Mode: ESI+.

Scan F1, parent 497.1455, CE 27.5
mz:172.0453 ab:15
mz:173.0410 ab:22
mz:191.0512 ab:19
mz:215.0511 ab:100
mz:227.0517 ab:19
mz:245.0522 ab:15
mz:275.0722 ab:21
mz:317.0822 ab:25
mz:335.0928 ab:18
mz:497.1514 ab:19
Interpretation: Precursor loses C6H10O5 to 335.0928, C6H12O6 to 317.0822, C12H20O10 to 173.0410.

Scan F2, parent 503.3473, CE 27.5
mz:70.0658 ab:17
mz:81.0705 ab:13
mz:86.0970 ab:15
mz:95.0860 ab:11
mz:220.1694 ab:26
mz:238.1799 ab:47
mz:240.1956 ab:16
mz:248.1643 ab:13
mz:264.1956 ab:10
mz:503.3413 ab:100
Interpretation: Tentative formulas, best first: C29H47N2O5+ 0.55. Assuming C29H47N2O5+: assigned ions: 264.1956 C16H26NO2+, 248.1643 C15H22NO2+, 240.1956 C14H26NO2+, 238.1799 C14H24NO2+, 220.1694 C14H22NO+, 95.0860 C7H11+, 86.0970 C5H12N+, 81.0705 C6H9+, 70.0658 C4H8N+.

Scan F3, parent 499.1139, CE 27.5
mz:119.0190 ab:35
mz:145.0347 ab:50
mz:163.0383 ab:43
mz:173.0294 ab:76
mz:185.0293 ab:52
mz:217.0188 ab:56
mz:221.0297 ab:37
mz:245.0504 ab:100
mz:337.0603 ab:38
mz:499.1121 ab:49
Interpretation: Precursor loses C6H10O5 to 337.0603.

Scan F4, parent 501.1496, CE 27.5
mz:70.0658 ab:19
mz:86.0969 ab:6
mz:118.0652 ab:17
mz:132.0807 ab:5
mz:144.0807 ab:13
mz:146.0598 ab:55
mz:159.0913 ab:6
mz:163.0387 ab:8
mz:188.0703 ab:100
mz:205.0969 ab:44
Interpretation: Tentative formulas, best first: C24H25N2O10+ 0.25. Fragments with one fitting formula: 159.0913 C10H11N2+, 144.0807 C10H10N+, 118.0652 C8H8N+, 86.0969 C5H12N+, 70.0658 C4H8N+. Often a marker: 70.0658 (proline immonium); isomers are possible.

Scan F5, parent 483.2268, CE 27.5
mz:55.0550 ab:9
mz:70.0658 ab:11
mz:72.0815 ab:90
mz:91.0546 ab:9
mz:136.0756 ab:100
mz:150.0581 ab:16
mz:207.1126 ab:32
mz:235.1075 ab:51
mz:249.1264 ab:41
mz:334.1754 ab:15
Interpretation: Tentative formulas, best first: C22H35N4O6S+ 0.08. Fragments with one fitting formula: 91.0546 C7H7+, 72.0815 C4H10N+, 70.0658 C4H8N+, 55.0550 C4H7+.

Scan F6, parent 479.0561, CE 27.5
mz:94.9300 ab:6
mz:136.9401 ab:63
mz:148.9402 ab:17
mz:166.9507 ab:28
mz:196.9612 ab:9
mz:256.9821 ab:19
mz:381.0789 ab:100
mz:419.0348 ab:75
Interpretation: Likely inorganic or metal-containing ion.

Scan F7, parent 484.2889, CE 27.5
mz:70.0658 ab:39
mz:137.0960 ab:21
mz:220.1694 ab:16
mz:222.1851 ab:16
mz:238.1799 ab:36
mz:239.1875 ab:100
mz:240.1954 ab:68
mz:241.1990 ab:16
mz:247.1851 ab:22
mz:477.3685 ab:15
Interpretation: Fragments with one fitting formula: 70.0658 C4H8N+. Often a marker: 70.0658 (proline immonium); isomers are possible.

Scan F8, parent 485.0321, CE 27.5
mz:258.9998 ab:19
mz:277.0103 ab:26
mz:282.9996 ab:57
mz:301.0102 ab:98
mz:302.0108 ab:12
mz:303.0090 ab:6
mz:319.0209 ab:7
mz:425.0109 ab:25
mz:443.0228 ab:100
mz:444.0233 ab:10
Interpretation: Precursor loses C2H2O to 443.0228, C2H4O2 to 425.0109.

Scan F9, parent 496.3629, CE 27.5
mz:67.0549 ab:6 "C5H7+"
mz:69.0706 ab:4 "C5H9+"
mz:70.0658 ab:21 "C4H8N+"
mz:81.0704 ab:12 "C6H9+"
mz:95.0860 ab:10 "C7H11+"
mz:222.1850 ab:27 "C14H24NO+"
mz:240.1955 ab:76 "C14H26NO2+"
mz:241.1991 ab:5
mz:478.3628 ab:7
mz:496.3629 ab:100 "C28H50NO6+ (precursor)"
Interpretation: Ion formula probably C28H50NO6+.

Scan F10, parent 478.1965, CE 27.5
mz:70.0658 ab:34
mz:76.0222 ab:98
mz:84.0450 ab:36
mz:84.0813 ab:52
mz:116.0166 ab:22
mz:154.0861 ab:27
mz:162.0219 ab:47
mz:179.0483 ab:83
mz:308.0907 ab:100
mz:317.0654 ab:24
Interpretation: Fragments with one fitting formula: 84.0813 C5H10N+, 84.0450 C4H6NO+, 70.0658 C4H8N+. Often a marker: 84.0813 (lysine or pipecolate immonium), 84.0450 (glutamate or glutamine fragment), 70.0658 (proline immonium); isomers are possible.

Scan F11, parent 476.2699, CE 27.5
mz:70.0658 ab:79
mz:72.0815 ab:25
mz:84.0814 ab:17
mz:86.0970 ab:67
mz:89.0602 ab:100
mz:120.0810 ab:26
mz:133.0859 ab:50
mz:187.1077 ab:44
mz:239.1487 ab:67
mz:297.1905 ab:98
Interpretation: Fragments with one fitting formula: 120.0810 C8H10N+, 89.0602 C4H9O2+, 86.0970 C5H12N+, 84.0814 C5H10N+, 72.0815 C4H10N+, 70.0658 C4H8N+. Often a marker: 120.0810 (phenylalanine immonium), 89.0602 (polyethylene glycol unit), 86.0970 (leucine or isoleucine immonium); isomers are possible.

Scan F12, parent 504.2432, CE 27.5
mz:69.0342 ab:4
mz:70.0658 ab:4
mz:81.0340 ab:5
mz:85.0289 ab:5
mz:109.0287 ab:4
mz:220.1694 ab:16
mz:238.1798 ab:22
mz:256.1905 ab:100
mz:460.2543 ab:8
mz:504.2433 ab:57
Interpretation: Tentative formulas, best first: C23H38NO11+ 0.88. Assuming C23H38NO11+: main product ions: 460.2543 C22H38NO9+, 256.1905 C14H26NO3+, 238.1798 C14H24NO2+, 220.1694 C14H22NO+, 85.0289 C4H5O2+, 81.0340 C5H5O+, 69.0342 C4H5O+.

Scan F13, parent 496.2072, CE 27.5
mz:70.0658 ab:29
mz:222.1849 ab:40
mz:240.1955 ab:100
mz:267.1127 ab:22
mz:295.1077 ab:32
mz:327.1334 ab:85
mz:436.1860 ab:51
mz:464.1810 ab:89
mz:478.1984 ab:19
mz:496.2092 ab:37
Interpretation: Tentative formulas, best first: C26H30N3O7+ 0.63; C23H36ClNNaO7+ 0.15. If right, neutral C26H29N3O7, [M+H]+. Assuming C26H30N3O7+: assigned ions: 478.1984 C26H28N3O6+, 464.1810 C25H26N3O6+, 436.1860 C24H26N3O5+, 327.1334 C18H19N2O4+, 295.1077 C17H15N2O3+, 267.1127 C16H15N2O2+, 222.1849 C14H24NO+, 70.0658 C4H8N+. Precursor loses H2O to 478.1984, CH4O to 464.1810, C2H4O2 to 436.1860.

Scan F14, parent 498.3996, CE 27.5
mz:57.0707 ab:42 "C4H9+"
mz:71.0862 ab:29 "C5H11+"
mz:85.1017 ab:28 "C6H13+"
mz:89.0602 ab:100 "C4H9O2+"
mz:133.0858 ab:51 "C6H13O3+"
mz:177.1119 ab:23 "C8H17O4+"
mz:243.2317 ab:11 "C15H31O2+"
mz:287.2579 ab:7
mz:327.2014 ab:15 "C14H31O8+"
mz:481.3730 ab:28 "C25H53O8+ loss of NH3"
Interpretation: Tentatively CCCCCCCCCCCOCCOCCOCCOCCOCCOCCOCCO or a related isomer (C25H52O8, [M+NH4]+). Class: Organooxygen compounds.
Ranked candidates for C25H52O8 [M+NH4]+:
  0.30 CCCCCCCCCCOCC(C)OCCOCCOCCOCCOCCOCCO
  0.12 CCCCCCCCCCCOCCOCCOCCOCCOCCOCCOCCO
  0.58 something else

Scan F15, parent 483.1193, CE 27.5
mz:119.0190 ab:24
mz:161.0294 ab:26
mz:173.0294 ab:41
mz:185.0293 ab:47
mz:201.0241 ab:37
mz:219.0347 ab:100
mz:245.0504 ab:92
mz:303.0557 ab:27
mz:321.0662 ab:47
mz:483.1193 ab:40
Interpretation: Precursor loses C6H10O5 to 321.0662, C6H12O6 to 303.0557.

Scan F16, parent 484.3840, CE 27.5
mz:57.0707 ab:56 "C4H9+"
mz:59.0500 ab:19 "C3H7O+"
mz:71.0862 ab:100 "C5H11+"
mz:85.1017 ab:48 "C6H13+"
mz:89.0602 ab:85 "C4H9O2+"
mz:133.0860 ab:58 "C6H13O3+"
mz:177.1119 ab:32 "C8H17O4+"
mz:185.1896 ab:11 "C12H25O+"
mz:283.1745 ab:35 "C12H27O7+"
mz:467.3587 ab:16 "C24H51O8+ loss of NH3"
Interpretation: Tentatively CCCCCCCCCCOCCOCCOCCOCCOCCOCCOCCO or a related isomer (C24H50O8, [M+NH4]+). Class: Organooxygen compounds.
Ranked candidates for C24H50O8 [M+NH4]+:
  0.64 CCCCCCCCCCOCCOCCOCCOCCOCCOCCOCCO
  0.36 something else

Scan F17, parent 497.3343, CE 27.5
mz:70.0934 ab:2
mz:220.1695 ab:1 "C14H22NO+"
mz:238.1795 ab:3 "C14H24NO2+"
mz:260.1620 ab:20 "C14H23NNaO2+"
mz:333.1497 ab:1
mz:497.3345 ab:100 "C28H46N2NaO4+ (precursor)"
Interpretation: Ion formula probably C28H46N2NaO4+.

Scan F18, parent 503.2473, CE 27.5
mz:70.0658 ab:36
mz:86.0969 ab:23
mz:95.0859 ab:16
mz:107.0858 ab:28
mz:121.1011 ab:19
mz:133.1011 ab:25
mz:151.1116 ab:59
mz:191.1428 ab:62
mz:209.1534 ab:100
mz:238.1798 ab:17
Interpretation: Fragments with one fitting formula: 133.1011 C10H13+, 121.1011 C9H13+, 107.0858 C8H11+, 95.0859 C7H11+, 86.0969 C5H12N+, 70.0658 C4H8N+. Often a marker: 86.0969 (leucine or isoleucine immonium), 70.0658 (proline immonium); isomers are possible.

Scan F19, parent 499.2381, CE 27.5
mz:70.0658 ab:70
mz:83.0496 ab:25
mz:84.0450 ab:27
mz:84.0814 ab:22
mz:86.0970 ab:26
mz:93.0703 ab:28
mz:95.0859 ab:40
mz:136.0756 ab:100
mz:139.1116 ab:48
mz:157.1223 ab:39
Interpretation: Fragments with one fitting formula: 95.0859 C7H11+, 93.0703 C7H9+, 86.0970 C5H12N+, 84.0814 C5H10N+, 84.0450 C4H6NO+, 83.0496 C5H7O+, 70.0658 C4H8N+. Often a marker: 86.0970 (leucine or isoleucine immonium), 84.0814 (lysine or pipecolate immonium), 84.0450 (glutamate or glutamine fragment); isomers are possible.

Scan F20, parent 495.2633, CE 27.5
mz:56.0503 ab:12 "C3H6N+"
mz:72.0814 ab:100 "C4H10N+"
mz:104.0531 ab:33 "C4H10NS+"
mz:120.0809 ab:13 "C8H10N+"
mz:158.0997 ab:41 "C8H16NS+"
mz:203.1210 ab:54 "C9H19N2OS+"
mz:231.1159 ab:54 "C10H19N2O2S+"
mz:240.1959 ab:13 "C14H26NO2+"
mz:265.1544 ab:46 "C14H21N2O3+"
mz:330.1841 ab:13
Interpretation: Likely formula C24H38N4O5S ([M+H]+, ion C24H39N4O5S+).
Ranked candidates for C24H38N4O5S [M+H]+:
  0.06 CSCCC(N)C(=O)NC(C(=O)NC(C(=O)NC(Cc1ccccc1)C(=O)O)C(C)C)C(C)C (in silico)
  0.04 CSCCC(NC(=O)C(N)C(C)C)C(=O)NC(C(=O)NC(Cc1ccccc1)C(=O)O)C(C)C (in silico)
  0.90 something else

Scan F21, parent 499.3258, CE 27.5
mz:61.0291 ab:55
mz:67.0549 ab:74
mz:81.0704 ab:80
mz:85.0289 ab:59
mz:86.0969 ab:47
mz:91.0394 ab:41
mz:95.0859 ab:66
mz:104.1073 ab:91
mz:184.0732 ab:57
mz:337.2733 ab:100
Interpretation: Precursor loses C6H10O5 to 337.2733. Fragments with one fitting formula: 104.1073 C5H14NO+, 95.0859 C7H11+, 91.0394 C3H7O3+, 86.0969 C5H12N+, 85.0289 C4H5O2+, 81.0704 C6H9+, 67.0549 C5H7+, 61.0291 C2H5O2+. Often a marker: 104.1073 (choline); isomers are possible.

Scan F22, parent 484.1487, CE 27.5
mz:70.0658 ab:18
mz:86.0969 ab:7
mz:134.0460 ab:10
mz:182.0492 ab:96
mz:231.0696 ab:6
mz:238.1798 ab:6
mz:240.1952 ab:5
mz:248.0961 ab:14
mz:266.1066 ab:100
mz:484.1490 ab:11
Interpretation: Fragments with one fitting formula: 86.0969 C5H12N+, 70.0658 C4H8N+. Often a marker: 70.0658 (proline immonium); isomers are possible.

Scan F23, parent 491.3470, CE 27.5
mz:67.0549 ab:5 "C5H7+"
mz:96.0811 ab:3 "C6H10N+"
mz:108.0810 ab:5 "C7H10N+"
mz:218.1537 ab:7 "C14H20NO+"
mz:220.1693 ab:18 "C14H22NO+"
mz:236.1640 ab:8 "C14H22NO2+"
mz:238.1797 ab:33 "C14H24NO2+"
mz:254.1748 ab:17 "C14H24NO3+"
mz:256.1903 ab:5 "C14H26NO3+"
mz:491.3474 ab:100 "C28H47N2O5+ (precursor)"
Interpretation: Likely formula C28H46N2O5 ([M+H]+, ion C28H47N2O5+). Class: Pyridines and derivatives.

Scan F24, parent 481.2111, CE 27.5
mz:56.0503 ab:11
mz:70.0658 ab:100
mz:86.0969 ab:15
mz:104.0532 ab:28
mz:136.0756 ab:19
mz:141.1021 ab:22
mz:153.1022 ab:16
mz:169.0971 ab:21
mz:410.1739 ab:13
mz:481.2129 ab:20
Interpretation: Tentative formulas, best first: C22H33N4O6S+ 0.10. Fragments with one fitting formula: 86.0969 C5H12N+, 70.0658 C4H8N+, 56.0503 C3H6N+. Often a marker: 70.0658 (proline immonium); isomers are possible.

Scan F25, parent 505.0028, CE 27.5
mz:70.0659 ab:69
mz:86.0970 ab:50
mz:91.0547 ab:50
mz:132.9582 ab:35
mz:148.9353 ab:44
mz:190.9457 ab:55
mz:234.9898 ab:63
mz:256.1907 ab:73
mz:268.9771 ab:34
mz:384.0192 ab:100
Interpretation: Fragments with one fitting formula: 91.0547 C7H7+, 86.0970 C5H12N+, 70.0659 C4H8N+. Often a marker: 91.0547 (benzyl or tropylium), 86.0970 (leucine or isoleucine immonium), 70.0659 (proline immonium); isomers are possible.

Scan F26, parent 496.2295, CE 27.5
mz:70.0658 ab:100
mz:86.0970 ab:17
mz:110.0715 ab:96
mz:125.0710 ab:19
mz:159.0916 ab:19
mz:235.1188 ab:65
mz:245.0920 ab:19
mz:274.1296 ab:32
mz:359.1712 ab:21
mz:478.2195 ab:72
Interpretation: Tentative formulas, best first: C23H34N3O9+ 0.16; C24H30N7O5+ 0.14; C24H38N3O4S2+ 0.10. Precursor loses H2O to 478.2195. Fragments with one fitting formula: 159.0916 C10H11N2+, 86.0970 C5H12N+, 70.0658 C4H8N+. Often a marker: 159.0916 (tryptophan immonium), 86.0970 (leucine or isoleucine immonium), 70.0658 (proline immonium); isomers are possible.

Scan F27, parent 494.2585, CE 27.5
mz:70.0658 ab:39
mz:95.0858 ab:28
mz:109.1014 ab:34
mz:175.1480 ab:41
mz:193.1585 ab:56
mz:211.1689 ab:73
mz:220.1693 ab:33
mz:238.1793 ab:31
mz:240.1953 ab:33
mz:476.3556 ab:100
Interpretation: Fragments with one fitting formula: 109.1014 C8H13+, 95.0858 C7H11+, 70.0658 C4H8N+. Often a marker: 70.0658 (proline immonium); isomers are possible.

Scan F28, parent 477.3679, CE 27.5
mz:70.0658 ab:4 "C4H8N+"
mz:81.0705 ab:3 "C6H9+"
mz:95.0860 ab:2 "C7H11+"
mz:96.0812 ab:4 "C6H10N+"
mz:108.0810 ab:4 "C7H10N+"
mz:220.1693 ab:17 "C14H22NO+"
mz:222.1852 ab:8 "C14H24NO+"
mz:238.1798 ab:39 "C14H24NO2+"
mz:240.1955 ab:26 "C14H26NO2+"
mz:477.3682 ab:100 "C28H49N2O4+ (precursor)"
Interpretation: [M+H]+ of C28H48N2O4, probably Dehydrocarpaine I, CC1=NC2CCCCCCCC(=O)OC3CCC(CCCCCCCC(=O)OC1CC2)NC3C.
Ranked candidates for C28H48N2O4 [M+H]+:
  0.72 Dehydrocarpaine I, CC1=NC2CCCCCCCC(=O)OC3CCC(CCCCCCCC(=O)OC1CC2)NC3C
  0.28 something else

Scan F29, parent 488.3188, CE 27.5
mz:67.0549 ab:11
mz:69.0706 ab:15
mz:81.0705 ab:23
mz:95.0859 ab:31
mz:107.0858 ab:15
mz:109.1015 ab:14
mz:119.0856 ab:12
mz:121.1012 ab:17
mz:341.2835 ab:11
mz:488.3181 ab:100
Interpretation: Tentative formulas, best first: C29H46NO3S+ 0.49; C25H46NO8+ 0.12. Fragments with one fitting formula: 121.1012 C9H13+, 119.0856 C9H11+, 109.1015 C8H13+, 107.0858 C8H11+, 95.0859 C7H11+, 81.0705 C6H9+, 69.0706 C5H9+, 67.0549 C5H7+.

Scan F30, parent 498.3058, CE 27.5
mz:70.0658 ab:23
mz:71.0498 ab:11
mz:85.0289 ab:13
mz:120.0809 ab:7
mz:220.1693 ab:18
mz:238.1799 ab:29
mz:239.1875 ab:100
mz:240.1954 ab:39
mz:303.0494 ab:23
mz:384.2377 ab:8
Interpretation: Tentative formulas, best first: C26H44NO8+ 0.72. Assuming C26H44NO8+: peaks explained: 384.2377 C20H34NO6+, 240.1954 C14H26NO2+, 238.1799 C14H24NO2+, 220.1693 C14H22NO+, 85.0289 C4H5O2+, 71.0498 C4H7O+.

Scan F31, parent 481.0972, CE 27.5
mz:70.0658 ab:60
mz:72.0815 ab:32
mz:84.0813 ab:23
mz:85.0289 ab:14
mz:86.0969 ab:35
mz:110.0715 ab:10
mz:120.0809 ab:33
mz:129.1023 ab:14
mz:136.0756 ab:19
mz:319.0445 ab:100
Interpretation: Tentative formulas, best first: C13H25N2O15S+ 0.08. Precursor loses C6H10O5 to 319.0445. Fragments with one fitting formula: 120.0809 C8H10N+, 86.0969 C5H12N+, 85.0289 C4H5O2+, 84.0813 C5H10N+, 72.0815 C4H10N+, 70.0658 C4H8N+. Often a marker: 120.0809 (phenylalanine immonium), 86.0969 (leucine or isoleucine immonium), 84.0813 (lysine or pipecolate immonium); isomers are possible.

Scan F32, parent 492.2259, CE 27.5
mz:69.0342 ab:33 "C4H5O+"
mz:70.0658 ab:52 "C4H8N+"
mz:86.0969 ab:17 "C5H12N+"
mz:120.0808 ab:16 "C8H10N+"
mz:122.0271 ab:21 "C3H8NO2S+"
mz:125.0961 ab:16 "C8H13O+"
mz:173.1322 ab:15 "C13H17+"
mz:191.1428 ab:61 "C13H19O+"
mz:209.1534 ab:100 "C13H21O2+"
mz:331.0807 ab:49
Interpretation: Likely formula C22H37NO9S ([M+H]+, ion C22H38NO9S+).

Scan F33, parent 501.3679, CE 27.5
mz:70.0658 ab:5 "C4H8N+"
mz:108.0810 ab:6 "C7H10N+"
mz:122.0965 ab:6 "C8H12N+"
mz:136.1120 ab:7 "C9H14N+"
mz:220.1694 ab:13 "C14H22NO+"
mz:238.1799 ab:25 "C14H24NO2+"
mz:246.1851 ab:8 "C16H24NO+"
mz:264.1955 ab:28 "C16H26NO2+"
mz:266.2113 ab:13 "C16H28NO2+"
mz:501.3681 ab:100 "C30H49N2O4+ (precursor)"
Interpretation: Ion formula probably C30H49N2O4+.

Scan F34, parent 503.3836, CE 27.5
mz:70.0658 ab:9 "C4H8N+"
mz:137.0596 ab:7 "C8H9O2+"
mz:220.1691 ab:6 "C14H22NO+"
mz:222.1850 ab:6 "C14H24NO+"
mz:238.1800 ab:12 "C14H24NO2+"
mz:240.1955 ab:18 "C14H26NO2+"
mz:246.1851 ab:8 "C16H24NO+"
mz:264.1955 ab:27 "C16H26NO2+"
mz:266.2112 ab:11 "C16H28NO2+"
mz:503.3845 ab:100 "C30H51N2O4+ (precursor)"
Interpretation: Ion formula probably C30H51N2O4+.

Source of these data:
Source given for the study: Carica papaya
Mass spectrometer: Q Exactive
Study: Reference metabolome of Carica papaya, several tissues, redundant spectra removed
